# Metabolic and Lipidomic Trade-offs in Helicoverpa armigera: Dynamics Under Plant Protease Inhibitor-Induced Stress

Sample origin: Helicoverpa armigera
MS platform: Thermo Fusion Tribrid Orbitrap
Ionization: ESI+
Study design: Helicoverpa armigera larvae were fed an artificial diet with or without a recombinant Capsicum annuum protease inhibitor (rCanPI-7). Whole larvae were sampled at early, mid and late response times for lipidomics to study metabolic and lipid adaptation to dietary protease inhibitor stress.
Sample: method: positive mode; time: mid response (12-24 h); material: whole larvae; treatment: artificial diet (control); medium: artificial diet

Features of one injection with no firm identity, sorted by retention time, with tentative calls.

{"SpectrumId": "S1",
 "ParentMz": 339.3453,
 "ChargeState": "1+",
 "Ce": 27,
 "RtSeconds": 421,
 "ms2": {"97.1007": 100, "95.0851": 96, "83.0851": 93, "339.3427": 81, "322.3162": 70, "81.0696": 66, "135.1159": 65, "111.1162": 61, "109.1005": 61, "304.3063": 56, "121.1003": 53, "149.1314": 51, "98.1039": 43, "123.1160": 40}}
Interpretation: A weak lead: FA 22:1 amide, C22H43NO, [M+H]+. The selected precursor is its M+1 isotope peak.

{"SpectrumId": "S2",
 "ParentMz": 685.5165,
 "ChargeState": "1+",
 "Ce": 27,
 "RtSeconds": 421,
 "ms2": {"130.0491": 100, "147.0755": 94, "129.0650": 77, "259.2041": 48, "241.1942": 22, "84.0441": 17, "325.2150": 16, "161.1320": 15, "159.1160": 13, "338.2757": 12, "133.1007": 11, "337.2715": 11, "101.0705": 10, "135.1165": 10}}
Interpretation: Likely formula C41H68N2O6 ([M+H]+, ion C41H69N2O6+). Class: Carboxylic acids and derivatives.
Peak formulas, by exact mass: m/z 84.0441 C4H6NO+; m/z 101.0705 C4H9N2O+; m/z 129.0650 C5H9N2O2+; m/z 130.0491 C5H8NO3+; m/z 133.1007 C10H13+; m/z 135.1165 C10H15+; m/z 147.0755 C5H11N2O3+; m/z 159.1160 C12H15+; m/z 161.1320 C12H17+; m/z 241.1942 C18H25+; m/z 259.2041 C18H27O+; m/z 325.2150 C22H29O2+; m/z 337.2715 C21H37O3+
Ranked candidates for C41H68N2O6 [M+H]+: CCCCCC=CCC=CCCCCCCCC(=O)OC(C)C=CCC=CCC=CCCCCCCCC(=O)NC(CCC(N)=O)C(=O)O: 30%; none of these: 70%

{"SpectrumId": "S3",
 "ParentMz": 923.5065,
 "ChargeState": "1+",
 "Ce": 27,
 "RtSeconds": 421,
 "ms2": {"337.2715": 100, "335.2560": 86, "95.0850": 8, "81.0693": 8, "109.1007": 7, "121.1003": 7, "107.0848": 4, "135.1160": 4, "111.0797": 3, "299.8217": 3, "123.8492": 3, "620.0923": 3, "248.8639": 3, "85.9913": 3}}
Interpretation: Likely formula C45H80O15P2 ([M+H]+, ion C45H81O15P2+). Class: Glycerophospholipids.
Peak formulas, by exact mass: m/z 81.0693 C6H9+; m/z 95.0850 C7H11+; m/z 109.1007 C8H13+; m/z 121.1003 C9H13+; m/z 335.2560 C21H35O3+; m/z 337.2715 C21H37O3+
Ranked candidates for C45H80O15P2 [M+H]+: CCC=CC=CC=CCCCCCCCCCC(=O)OCC(O)COP(=O)(O)OCC(O)COP(=O)(O)OCC(O)COC(=O)CCCCCCCCC=CC=CCCCCC: 30%; none of these: 70%

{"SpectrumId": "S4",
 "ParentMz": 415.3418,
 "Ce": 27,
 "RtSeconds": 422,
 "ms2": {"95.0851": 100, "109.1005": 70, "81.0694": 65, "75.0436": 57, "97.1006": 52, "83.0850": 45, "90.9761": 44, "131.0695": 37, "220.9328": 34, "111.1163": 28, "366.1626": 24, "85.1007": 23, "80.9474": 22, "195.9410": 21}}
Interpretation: Likely formula C24H46O5 ([M+H]+, ion C24H47O5+).
Peak formulas, by exact mass: m/z 75.0436 C3H7O2+; m/z 81.0694 C6H9+; m/z 83.0850 C6H11+; m/z 85.1007 C6H13+; m/z 95.0851 C7H11+; m/z 97.1006 C7H13+; m/z 109.1005 C8H13+; m/z 111.1163 C8H15+; m/z 131.0695 C6H11O3+

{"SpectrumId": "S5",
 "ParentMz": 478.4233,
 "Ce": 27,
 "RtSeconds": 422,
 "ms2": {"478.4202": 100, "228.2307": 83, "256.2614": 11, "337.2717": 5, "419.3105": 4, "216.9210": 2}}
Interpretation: Tentative composition C28H57NNaO3+. This ion alone may not settle the call.
Peak formulas, by exact mass: m/z 228.2307 C14H30NO+; m/z 256.2614 C16H34NO+; m/z 478.4202 precursor

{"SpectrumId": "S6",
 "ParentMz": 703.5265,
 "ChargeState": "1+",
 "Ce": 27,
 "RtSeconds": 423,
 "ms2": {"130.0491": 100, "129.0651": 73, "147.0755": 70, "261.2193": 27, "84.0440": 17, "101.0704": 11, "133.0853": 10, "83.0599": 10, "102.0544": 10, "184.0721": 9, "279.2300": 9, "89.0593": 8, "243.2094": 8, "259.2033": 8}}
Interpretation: Tentative composition C41H71N2O7+. This ion alone may not settle the call.
Peak formulas, by exact mass: m/z 83.0599 C4H7N2+; m/z 84.0440 C4H6NO+; m/z 101.0704 C4H9N2O+; m/z 102.0544 C4H8NO2+; m/z 129.0651 C5H9N2O2+; m/z 130.0491 C5H8NO3+; m/z 147.0755 C5H11N2O3+; m/z 243.2094 C18H27+; m/z 259.2033 C18H27O+; m/z 261.2193 C18H29O+; m/z 279.2300 C18H31O2+

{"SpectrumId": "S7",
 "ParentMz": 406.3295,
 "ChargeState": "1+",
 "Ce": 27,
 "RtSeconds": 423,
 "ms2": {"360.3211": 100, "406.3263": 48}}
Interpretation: Likely formula C23H45NO3 ([M+Na]+, ion C23H45NNaO3+). This ion alone may not settle the call.
Peak formulas, by exact mass: m/z 360.3211 C22H43NNaO+ loss of CH2O2; m/z 406.3263 precursor

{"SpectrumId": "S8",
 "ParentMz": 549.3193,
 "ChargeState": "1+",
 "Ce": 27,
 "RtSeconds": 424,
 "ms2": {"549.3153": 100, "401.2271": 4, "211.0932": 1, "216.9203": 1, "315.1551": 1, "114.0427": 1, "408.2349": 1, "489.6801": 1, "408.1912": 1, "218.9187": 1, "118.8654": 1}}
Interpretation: Likely formula C32H46O6 ([M+Na]+, ion C32H46NaO6+). This ion alone may not settle the call.
Peak formulas, by exact mass: m/z 211.0932 C9H16NaO4+; m/z 315.1551 C17H24NaO4+; m/z 401.2271 C22H34NaO5+ loss of C10H12O; m/z 549.3153 precursor
